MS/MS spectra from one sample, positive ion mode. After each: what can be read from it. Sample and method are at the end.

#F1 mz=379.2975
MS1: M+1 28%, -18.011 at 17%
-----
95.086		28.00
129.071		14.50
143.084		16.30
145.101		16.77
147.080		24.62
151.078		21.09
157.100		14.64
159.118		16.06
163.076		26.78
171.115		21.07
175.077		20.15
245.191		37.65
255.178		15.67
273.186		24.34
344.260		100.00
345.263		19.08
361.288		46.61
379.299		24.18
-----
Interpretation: Ion formula probably C22H39N2O3+. Elutes at 273 s.
Assigned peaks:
m/z 95.086 C7H11+
m/z 129.071 C10H9+
m/z 145.101 C11H13+
m/z 159.118 C12H15+
m/z 163.076 C10H11O2+
m/z 245.191 C17H25O+
m/z 344.260 C22H34NO2+
m/z 361.288 C22H37N2O2+
m/z 379.299 C22H39N2O3+ precursor

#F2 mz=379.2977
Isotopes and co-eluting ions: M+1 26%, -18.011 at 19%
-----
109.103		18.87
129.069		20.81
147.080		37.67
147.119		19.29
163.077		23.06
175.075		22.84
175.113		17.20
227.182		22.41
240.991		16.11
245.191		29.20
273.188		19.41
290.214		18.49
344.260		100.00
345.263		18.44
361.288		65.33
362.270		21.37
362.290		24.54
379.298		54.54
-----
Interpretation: Ion formula probably C22H39N2O3+. Elutes at 271 s.
Assigned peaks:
m/z 147.080 C10H11O+
m/z 163.077 C10H11O2+
m/z 175.113 C12H15O+
m/z 245.191 C17H25O+
m/z 290.214 C18H28NO2+
m/z 344.260 C22H34NO2+
m/z 361.288 C22H37N2O2+
m/z 362.270 C22H36NO3+
m/z 379.298 C22H39N2O3+ precursor

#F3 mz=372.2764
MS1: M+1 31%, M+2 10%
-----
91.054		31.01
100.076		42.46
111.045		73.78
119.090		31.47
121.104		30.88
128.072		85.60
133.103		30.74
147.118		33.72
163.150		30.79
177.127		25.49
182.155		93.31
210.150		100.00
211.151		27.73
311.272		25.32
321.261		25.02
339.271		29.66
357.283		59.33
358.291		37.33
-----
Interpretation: Ion formula probably C20H38NO5+. Elutes at 270 s.
Assigned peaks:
m/z 91.054 C7H7+
m/z 100.076 C5H10NO+
m/z 111.045 C6H7O2+
m/z 128.072 C6H10NO2+
m/z 133.103 C10H13+
m/z 147.118 C11H15+
m/z 163.150 C12H19+
m/z 177.127 C12H17O+
m/z 182.155 C11H20NO+
m/z 210.150 C12H20NO2+

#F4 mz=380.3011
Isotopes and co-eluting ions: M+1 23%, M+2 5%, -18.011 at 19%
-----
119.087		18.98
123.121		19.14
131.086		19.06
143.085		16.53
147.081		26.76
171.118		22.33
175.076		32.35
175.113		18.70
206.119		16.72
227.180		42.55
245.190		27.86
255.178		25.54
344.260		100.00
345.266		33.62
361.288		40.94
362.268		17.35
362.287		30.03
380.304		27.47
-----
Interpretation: Ion formula probably C22H39N2O3+. What was isolated is the M+1 isotope of that ion. Elutes at 269 s.

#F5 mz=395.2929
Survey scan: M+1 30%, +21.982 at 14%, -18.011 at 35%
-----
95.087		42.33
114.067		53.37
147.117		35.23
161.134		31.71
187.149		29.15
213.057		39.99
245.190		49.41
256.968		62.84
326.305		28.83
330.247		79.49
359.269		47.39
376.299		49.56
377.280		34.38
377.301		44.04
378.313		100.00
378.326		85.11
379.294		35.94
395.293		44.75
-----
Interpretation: Losses from the precursor: H2O to 377.280. Small ions: 161.134 C12H17+, 147.117 C11H15+. No confident formula. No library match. Elutes at 275 s.

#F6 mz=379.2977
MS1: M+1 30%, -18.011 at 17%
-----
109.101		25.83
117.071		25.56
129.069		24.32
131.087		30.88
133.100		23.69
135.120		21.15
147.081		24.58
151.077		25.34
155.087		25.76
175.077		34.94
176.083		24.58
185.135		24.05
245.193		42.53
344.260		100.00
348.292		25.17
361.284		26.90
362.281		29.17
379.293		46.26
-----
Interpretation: Ion formula probably C22H39N2O3+. This scan alone may not settle the call. Elutes at 274 s.

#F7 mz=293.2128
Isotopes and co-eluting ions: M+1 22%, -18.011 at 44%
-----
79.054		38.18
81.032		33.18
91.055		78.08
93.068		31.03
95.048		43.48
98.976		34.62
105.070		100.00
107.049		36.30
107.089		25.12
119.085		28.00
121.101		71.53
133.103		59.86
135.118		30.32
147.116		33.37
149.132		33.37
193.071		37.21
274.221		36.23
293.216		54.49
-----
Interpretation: Formula candidates: C18H29O3+, score 0.52. Assuming C18H29O3+: main product ions: 135.118 C10H15+, 121.101 C9H13+, 119.085 C9H11+, 107.049 C7H7O+, 105.070 C8H9+, 91.055 C7H7+, 79.054 C6H7+. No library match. Elutes at 270 s.

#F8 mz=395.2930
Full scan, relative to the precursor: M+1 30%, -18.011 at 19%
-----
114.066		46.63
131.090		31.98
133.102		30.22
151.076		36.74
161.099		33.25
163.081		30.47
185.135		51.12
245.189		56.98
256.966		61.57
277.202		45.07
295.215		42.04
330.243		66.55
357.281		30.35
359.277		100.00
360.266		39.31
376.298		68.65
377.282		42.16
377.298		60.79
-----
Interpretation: Losses from the precursor: H2O to 377.282. Small ions: 133.102 C10H13+, 114.066 C4H8N3O+. No confident formula. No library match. Elutes at 268 s.

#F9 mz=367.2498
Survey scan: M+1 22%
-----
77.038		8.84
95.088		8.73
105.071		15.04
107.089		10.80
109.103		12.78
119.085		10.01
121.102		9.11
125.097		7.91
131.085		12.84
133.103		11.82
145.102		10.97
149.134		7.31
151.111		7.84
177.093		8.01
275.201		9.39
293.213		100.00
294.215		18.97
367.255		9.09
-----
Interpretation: Ion formula C21H35O5+; adduct and structure open. This scan alone may not settle the call. Elutes at 269 s.
Assigned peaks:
m/z 105.071 C8H9+
m/z 109.103 C8H13+
m/z 119.085 C9H11+
m/z 121.102 C9H13+
m/z 125.097 C8H13O+
m/z 131.085 C10H11+
m/z 145.102 C11H13+
m/z 149.134 C11H17+
m/z 275.201 C18H27O2+
m/z 293.213 C18H29O3+

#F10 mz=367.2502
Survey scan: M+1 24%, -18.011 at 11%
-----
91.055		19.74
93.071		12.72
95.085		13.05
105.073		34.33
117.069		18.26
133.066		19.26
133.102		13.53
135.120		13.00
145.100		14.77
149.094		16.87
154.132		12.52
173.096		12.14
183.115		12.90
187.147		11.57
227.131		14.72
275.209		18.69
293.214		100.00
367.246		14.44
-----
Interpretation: Ion formula probably C21H35O5+. This scan alone may not settle the call. Much of the strong signal is not assigned to this ion. Elutes at 273 s.

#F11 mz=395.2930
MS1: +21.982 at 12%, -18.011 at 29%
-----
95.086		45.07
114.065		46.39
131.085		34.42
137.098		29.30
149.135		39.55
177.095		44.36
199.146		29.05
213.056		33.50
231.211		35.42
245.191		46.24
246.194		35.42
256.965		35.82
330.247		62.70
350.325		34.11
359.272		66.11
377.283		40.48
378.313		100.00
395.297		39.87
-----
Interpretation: Ion formula probably C22H39N2O4+. This spectrum alone may not be enough to confirm it. Elutes at 273 s.

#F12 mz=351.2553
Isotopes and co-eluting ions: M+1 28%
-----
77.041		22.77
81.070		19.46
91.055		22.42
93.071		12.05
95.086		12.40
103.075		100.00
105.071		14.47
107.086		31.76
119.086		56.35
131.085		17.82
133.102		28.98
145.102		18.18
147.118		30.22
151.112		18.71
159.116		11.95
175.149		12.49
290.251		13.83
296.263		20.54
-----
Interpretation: C21H35O4+; most likely C21H34O4 as [M+H]+. No structure assigned. Elutes at 268 s.
Structure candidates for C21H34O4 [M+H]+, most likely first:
0.40 Tetrahydrocorticosterone, CC12CC(O)C3C(CCC4CC(O)CCC43C)C1CCC2C(=O)CO
0.60 other
Assigned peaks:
m/z 81.070 C6H9+
m/z 91.055 C7H7+
m/z 93.071 C7H9+
m/z 95.086 C7H11+
m/z 103.075 C5H11O2+
m/z 105.071 C8H9+
m/z 107.086 C8H11+
m/z 119.086 C9H11+
m/z 131.085 C10H11+
m/z 133.102 C10H13+
m/z 145.102 C11H13+
m/z 147.118 C11H15+
m/z 151.112 C10H15O+
m/z 175.149 C13H19+

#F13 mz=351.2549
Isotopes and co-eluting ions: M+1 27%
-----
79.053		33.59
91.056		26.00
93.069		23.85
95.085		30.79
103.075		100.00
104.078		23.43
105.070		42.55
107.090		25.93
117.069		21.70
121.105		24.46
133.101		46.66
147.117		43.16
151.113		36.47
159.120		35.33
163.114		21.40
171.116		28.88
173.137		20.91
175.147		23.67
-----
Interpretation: C21H35O4+; most likely C21H34O4 as [M+H]+. No structure assigned. Elutes at 270 s.
Assigned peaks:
m/z 93.069 C7H9+
m/z 95.085 C7H11+
m/z 103.075 C5H11O2+
m/z 105.070 C8H9+
m/z 117.069 C9H9+
m/z 133.101 C10H13+
m/z 147.117 C11H15+
m/z 151.113 C10H15O+
m/z 171.116 C13H15+

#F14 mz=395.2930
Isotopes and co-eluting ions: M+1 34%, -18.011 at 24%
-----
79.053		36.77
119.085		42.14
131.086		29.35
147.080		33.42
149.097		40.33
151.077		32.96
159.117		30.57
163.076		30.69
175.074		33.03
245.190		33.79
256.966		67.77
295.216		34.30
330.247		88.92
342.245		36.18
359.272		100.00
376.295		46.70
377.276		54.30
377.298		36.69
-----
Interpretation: Ion formula probably C22H39N2O4+. This spectrum alone may not be enough to confirm it. Elutes at 270 s.
Assigned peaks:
m/z 119.085 C9H11+
m/z 131.086 C10H11+
m/z 147.080 C10H11O+
m/z 149.097 C10H13O+
m/z 151.077 C9H11O2+
m/z 159.117 C12H15+
m/z 163.076 C10H11O2+
m/z 245.190 C17H25O+
m/z 295.216 C20H27N2+
m/z 342.245 C22H32NO2+
m/z 359.272 C22H35N2O2+

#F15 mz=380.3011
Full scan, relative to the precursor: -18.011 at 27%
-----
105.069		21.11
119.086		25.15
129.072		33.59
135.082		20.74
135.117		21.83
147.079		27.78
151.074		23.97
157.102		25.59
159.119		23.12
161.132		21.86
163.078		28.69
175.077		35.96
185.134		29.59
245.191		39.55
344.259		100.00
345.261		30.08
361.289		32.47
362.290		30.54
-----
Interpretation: Ion formula probably C22H39N2O3+. What was isolated is the M+1 isotope of that ion. Elutes at 273 s.

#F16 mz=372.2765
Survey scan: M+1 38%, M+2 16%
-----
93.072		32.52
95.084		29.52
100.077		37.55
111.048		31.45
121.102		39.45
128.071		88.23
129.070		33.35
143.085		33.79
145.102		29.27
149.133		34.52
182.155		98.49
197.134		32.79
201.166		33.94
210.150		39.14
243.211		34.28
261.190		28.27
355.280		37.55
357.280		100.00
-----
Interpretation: Ion formula probably C20H38NO5+. This scan alone may not settle the call. Elutes at 272 s.

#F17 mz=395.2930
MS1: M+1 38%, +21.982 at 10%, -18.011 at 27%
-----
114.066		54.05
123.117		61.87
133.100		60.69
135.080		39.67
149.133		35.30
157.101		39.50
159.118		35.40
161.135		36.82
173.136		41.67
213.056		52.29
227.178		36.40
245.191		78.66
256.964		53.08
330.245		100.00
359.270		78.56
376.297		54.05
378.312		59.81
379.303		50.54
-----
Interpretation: Losses from the precursor: 2 H2O to 359.270. Small ions: 159.118 C12H15+, 157.101 C12H13+, 149.133 C11H17+, 123.117 C9H15+. Formula candidates: C22H39N2O4+, score 0.17. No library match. Elutes at 271 s.

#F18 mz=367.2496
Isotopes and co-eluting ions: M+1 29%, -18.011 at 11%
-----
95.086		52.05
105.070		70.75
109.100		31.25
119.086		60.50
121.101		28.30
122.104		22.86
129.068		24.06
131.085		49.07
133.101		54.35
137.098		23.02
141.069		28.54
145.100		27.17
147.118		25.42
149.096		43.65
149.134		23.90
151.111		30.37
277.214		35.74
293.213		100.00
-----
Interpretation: Ion formula C21H35O5+; adduct and structure open. This scan alone may not settle the call. Elutes at 275 s.
Assigned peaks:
m/z 95.086 C7H11+
m/z 105.070 C8H9+
m/z 119.086 C9H11+
m/z 131.085 C10H11+
m/z 133.101 C10H13+
m/z 147.118 C11H15+
m/z 149.096 C10H13O+
m/z 149.134 C11H17+
m/z 151.111 C10H15O+
m/z 293.213 C18H29O3+

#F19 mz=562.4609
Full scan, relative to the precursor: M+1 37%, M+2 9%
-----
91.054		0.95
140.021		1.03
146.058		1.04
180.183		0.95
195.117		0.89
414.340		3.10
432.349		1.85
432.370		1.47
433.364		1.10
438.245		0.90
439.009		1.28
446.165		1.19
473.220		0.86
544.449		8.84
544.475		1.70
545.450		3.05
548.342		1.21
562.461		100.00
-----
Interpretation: Losses from the precursor: H2O to 544.449. Small ions: 91.054 C7H7+. No confident formula. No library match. Elutes at 274 s.

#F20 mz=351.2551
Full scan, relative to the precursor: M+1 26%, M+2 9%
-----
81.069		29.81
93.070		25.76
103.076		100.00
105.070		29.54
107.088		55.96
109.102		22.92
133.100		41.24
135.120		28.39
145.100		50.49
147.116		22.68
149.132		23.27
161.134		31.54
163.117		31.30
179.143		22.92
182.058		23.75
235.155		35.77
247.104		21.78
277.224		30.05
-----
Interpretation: Ion formula probably C21H35O4+. This scan alone may not settle the call. Much of the strong signal is not assigned to this ion. Elutes at 273 s.

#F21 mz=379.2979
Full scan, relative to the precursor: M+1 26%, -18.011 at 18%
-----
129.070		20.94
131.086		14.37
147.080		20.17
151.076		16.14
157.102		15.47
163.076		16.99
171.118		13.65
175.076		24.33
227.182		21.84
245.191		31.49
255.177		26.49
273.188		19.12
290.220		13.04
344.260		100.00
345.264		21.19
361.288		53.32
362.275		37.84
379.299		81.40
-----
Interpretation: C22H39N2O3+; most likely C22H38N2O3 as [M+H]+. No structure assigned. Elutes at 269 s.
Assigned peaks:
m/z 129.070 C10H9+
m/z 131.086 C10H11+
m/z 147.080 C10H11O+
m/z 151.076 C9H11O2+
m/z 157.102 C12H13+
m/z 163.076 C10H11O2+
m/z 171.118 C13H15+
m/z 175.076 C11H11O2+
m/z 245.191 C17H25O+
m/z 344.260 C22H34NO2+
m/z 361.288 C22H37N2O2+
m/z 379.299 C22H39N2O3+ precursor

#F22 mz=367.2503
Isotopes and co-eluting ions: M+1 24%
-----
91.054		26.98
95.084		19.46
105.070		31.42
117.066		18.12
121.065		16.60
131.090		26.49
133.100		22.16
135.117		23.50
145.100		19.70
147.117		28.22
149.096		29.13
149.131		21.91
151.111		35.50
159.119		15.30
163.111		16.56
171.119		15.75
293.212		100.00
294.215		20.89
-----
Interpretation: Ion formula C21H35O5+; adduct and structure open. This scan alone may not settle the call. Elutes at 271 s.
Assigned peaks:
m/z 91.054 C7H7+
m/z 105.070 C8H9+
m/z 121.065 C8H9O+
m/z 135.117 C10H15+
m/z 147.117 C11H15+
m/z 149.096 C10H13O+
m/z 293.212 C18H29O3+

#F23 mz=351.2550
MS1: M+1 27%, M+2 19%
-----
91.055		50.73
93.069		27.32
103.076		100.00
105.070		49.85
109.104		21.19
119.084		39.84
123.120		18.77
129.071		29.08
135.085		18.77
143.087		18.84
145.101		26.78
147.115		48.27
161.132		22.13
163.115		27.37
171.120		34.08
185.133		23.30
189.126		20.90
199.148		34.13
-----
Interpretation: Ion formula C21H35O4+; adduct and structure open. Elutes at 271 s.

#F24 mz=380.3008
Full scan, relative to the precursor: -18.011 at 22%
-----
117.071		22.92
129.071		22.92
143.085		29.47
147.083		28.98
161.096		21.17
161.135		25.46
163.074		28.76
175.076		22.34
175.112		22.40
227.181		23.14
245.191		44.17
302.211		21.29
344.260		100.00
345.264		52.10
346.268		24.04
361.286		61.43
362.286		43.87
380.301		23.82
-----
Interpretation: Ion formula probably C22H39N2O3+. What was isolated is the M+1 isotope of that ion. Elutes at 271 s.

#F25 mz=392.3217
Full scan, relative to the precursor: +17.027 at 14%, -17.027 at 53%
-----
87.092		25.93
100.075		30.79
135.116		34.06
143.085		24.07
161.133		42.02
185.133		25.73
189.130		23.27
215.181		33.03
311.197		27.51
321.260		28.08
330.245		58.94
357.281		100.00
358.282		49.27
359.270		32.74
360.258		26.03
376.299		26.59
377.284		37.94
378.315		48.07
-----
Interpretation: Small ions: 161.133 C12H17+, 143.085 C11H11+, 87.092 C4H11N2+. No confident formula. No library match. Elutes at 271 s.
